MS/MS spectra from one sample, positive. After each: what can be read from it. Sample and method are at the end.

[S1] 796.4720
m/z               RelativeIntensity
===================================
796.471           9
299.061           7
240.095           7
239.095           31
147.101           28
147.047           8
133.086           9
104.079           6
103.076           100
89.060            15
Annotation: Fragments with one fitting formula: 89.060 C4H9O2+. Formula: undetermined. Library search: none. Elutes at 7.5 min.

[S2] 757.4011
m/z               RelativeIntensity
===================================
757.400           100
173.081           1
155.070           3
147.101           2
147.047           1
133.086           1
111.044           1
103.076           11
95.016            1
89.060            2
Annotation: Fragments with one fitting formula: 89.060 C4H9O2+. Possible markers: 89.060 (polyethylene glycol unit). Formula: undetermined. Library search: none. Elutes at 7.5 min.

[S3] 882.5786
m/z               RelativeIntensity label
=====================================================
722.466           37                C36H68NO13+ (C8H16O3 lost)
721.462           73                C33H69O16+ (C11H15N lost)
291.231           40                C19H31O2+
247.205           33                C17H27O+
193.097           83
147.101           34                C7H15O3+
133.086           73
103.076           94                C5H11O2+
89.060            100               C4H9O2+
87.045            33                C4H7O2+
Annotation: Tentative composition C44H84NO16+. Estimated probability 0.69. Elutes at 7.5 min.

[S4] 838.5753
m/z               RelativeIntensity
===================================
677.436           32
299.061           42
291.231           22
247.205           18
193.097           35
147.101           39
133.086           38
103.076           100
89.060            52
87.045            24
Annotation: Fragments with one fitting formula: 89.060 C4H9O2+, 87.045 C4H7O2+. Possible markers: 89.060 (polyethylene glycol unit). Formula: undetermined. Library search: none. Elutes at 7.5 min.

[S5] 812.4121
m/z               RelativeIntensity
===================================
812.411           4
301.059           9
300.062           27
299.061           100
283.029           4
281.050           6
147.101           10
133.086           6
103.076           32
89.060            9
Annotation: Likely siloxane background ion. Estimated probability 0.95. Elutes at 7.6 min.

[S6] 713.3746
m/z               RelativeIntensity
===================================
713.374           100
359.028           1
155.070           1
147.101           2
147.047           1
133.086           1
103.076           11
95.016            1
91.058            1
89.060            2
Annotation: Fragments with one fitting formula: 89.060 C4H9O2+. Possible markers: 89.060 (polyethylene glycol unit). Formula: undetermined. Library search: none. Elutes at 7.6 min.

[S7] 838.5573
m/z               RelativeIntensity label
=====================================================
677.436           39                C31H65O15+ (C11H15N lost)
299.061           30                C9H15O11+
291.231           25                C19H31O2+
247.205           23                C17H27O+
193.097           48
147.101           36                C7H15O3+
133.086           47
103.076           100               C5H11O2+
89.060            62                C4H9O2+
87.045            25                C4H7O2+
Annotation: Tentative composition C42H80NO15+. A better scan would help confirm this. Estimated probability 0.74. Elutes at 7.6 min.

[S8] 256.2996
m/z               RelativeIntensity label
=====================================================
186.222           6                 C12H28N+ (C5H10 lost)
145.178           11
144.175           100               C9H22N+ (C8H16 lost)
102.092           10
95.087            4
88.076            19
Annotation: The ion is C17H38N+. A better scan would help confirm this. Estimated probability 0.98. Elutes at 7.6 min.

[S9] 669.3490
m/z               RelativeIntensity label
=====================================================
669.349           100               precursor
359.028           1
155.070           1
147.101           3                 C7H15O3+
147.047           2
133.086           2
103.076           14                C5H11O2+
95.016            2
91.058            1
89.060            3                 C4H9O2+
Annotation: Tentative composition C29H58KO14+. Estimated probability 0.66. Elutes at 7.6 min.
Candidates for C29H58O14 [M+K]+, with the chance of each: COCCOCCOCCOCCOCCOCCOCCOCCOCCOCCOCCOCC(=O)OC(C)(C)C: 0.07; C=COCCOCCOCCOCCOCCOCCOCCOCCOCCOCCOCCOCCOCCOC: 0.07; COCCOCCOCCOCCOCCOCCOCCOCCOCCOCCOCCOCCOC(=O)C(C)C: 0.03; not listed: 0.83

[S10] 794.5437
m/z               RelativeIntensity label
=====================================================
633.410           21                C35H57N2O8+ (C5H15N5O lost)
299.061           64
291.231           19
193.097           30                C10H13N2O2+
147.101           39                C7H15O3+
133.086           35
121.065           18                C8H9O+
103.076           100               C5H11O2+
89.060            45
87.045            19                C4H7O2+
Annotation: Tentative composition C40H72N7O9+. The call may need more than this one scan. Estimated probability 0.54. Elutes at 7.6 min.
Candidates for C40H71N7O9 [M+H]+, with the chance of each: Taxlllaid C, CC(C)CCC(=O)NC1C(=O)NC(C)C(=O)NC(CC(C)C)C(=O)NC(CC(C)C)C(=O)NC(CC(C)C)C(=O)NC(CC(C)C)C(=O)NC(C)C(=O)OC1C: 0.11; not listed: 0.89

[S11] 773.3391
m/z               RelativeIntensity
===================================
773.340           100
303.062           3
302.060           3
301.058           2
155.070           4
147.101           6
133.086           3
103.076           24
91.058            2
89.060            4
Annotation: Fragments with one fitting formula: 89.060 C4H9O2+. Possible markers: 89.060 (polyethylene glycol unit). Formula: undetermined. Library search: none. Elutes at 7.6 min.

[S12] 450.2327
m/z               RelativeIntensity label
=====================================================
434.210           26
433.206           84                C20H33O10+ (NH3 lost)
389.180           11                C18H29O9+ (C2H7NO lost)
217.107           19                C10H17O5+
173.081           22                C8H13O4+
156.074           10
155.070           100
111.044           10                C6H7O2+
103.076           6                 C5H11O2+
83.050            5                 C5H7O+
Annotation: [M+NH4]+ of C20H32O10, probably 1,4,7,14,17,20-hexaoxacyclohexacosane-8,13,21,26-tetrone, O=C1CCCCC(=O)OCCOCCOC(=O)CCCCC(=O)OCCOCCO1. Likely class: Carboxylic acids and derivatives. Estimated probability 0.74. Elutes at 7.6 min.
Candidates for C20H32O10 [M+NH4]+, with the chance of each: 1,4,7,14,17,20-hexaoxacyclohexacosane-8,13,21,26-tetrone, O=C1CCCCC(=O)OCCOCCOC(=O)CCCCC(=O)OCCOCCO1: 0.74; not listed: 0.26

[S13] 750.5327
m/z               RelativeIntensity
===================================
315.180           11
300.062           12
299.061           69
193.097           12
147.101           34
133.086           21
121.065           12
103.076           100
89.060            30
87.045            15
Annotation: Fragments with one fitting formula: 89.060 C4H9O2+, 87.045 C4H7O2+. Possible markers: 89.060 (polyethylene glycol unit). Formula: undetermined. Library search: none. Elutes at 7.7 min.

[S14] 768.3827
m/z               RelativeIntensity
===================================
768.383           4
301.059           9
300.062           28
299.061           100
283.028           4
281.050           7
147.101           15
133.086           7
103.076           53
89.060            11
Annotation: Likely siloxane background ion. Estimated probability 0.95. Elutes at 7.7 min.

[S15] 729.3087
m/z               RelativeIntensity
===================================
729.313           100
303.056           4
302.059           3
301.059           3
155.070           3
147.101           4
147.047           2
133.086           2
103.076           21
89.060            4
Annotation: Fragments with one fitting formula: 89.060 C4H9O2+. Possible markers: 89.060 (polyethylene glycol unit). Formula: undetermined. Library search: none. Elutes at 7.7 min.

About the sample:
Source: Homo sapiens
Mass spectrometer: Q Exactive
Preparation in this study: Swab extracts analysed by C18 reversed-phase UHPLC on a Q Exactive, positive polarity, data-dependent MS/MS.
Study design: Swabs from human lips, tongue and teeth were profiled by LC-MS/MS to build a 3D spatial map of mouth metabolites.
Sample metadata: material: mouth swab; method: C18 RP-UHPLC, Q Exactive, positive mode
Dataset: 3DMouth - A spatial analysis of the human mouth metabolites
Keywords: Human, Swab, Mouth, Teeth
